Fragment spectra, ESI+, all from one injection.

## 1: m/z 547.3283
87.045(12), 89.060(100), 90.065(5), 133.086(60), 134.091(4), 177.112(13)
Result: Likely dodecaethylene glycol, OCCOCCOCCOCCOCCOCCOCCOCCOCCOCCOCCOCCO (C24H50O13, [M+H]+). Likely class: Organooxygen compounds. Confidence 0.84. Retention time: 155 s.
Possible structures for C24H50O13 [M+H]+ (probability): dodecaethylene glycol, OCCOCCOCCOCCOCCOCCOCCOCCOCCOCCOCCOCCO: 0.84; none of these: 0.16
Fragment ions: 177.112 = C8H17O4+; 89.060 = C4H9O2+

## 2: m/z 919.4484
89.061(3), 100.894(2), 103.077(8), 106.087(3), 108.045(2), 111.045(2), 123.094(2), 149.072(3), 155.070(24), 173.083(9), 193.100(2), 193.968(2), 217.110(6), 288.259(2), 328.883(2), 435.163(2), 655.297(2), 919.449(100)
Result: By mass alone: 111.045 C6H7O2+, 108.045 C6H6NO+, 106.087 C4H12NO2+, 89.061 C4H9O2+. Formula: undetermined. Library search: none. Retention time: 320 s.

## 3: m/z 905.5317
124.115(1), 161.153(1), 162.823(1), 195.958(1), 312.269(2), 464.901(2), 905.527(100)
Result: Best ion formula, uncertain: C40H82NaO20+. Another ion of the same compound would help confirm this. Retention time: 214 s.

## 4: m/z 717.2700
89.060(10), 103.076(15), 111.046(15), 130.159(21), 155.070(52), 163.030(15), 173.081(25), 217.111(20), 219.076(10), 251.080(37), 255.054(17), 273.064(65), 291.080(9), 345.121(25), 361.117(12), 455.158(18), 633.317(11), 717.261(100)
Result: By mass alone: 130.159 C8H20N+, 89.060 C4H9O2+. Formula: undetermined. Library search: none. Retention time: 322 s.

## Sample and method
Organism or sample type: Homo sapiens
Instrument: Q Exactive
Preparation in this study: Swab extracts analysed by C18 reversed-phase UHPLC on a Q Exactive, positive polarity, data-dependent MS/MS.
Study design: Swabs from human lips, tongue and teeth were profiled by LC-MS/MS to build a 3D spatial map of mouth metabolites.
Method: C18 RP-UHPLC, Q Exactive, positive mode
Material: mouth swab
Project: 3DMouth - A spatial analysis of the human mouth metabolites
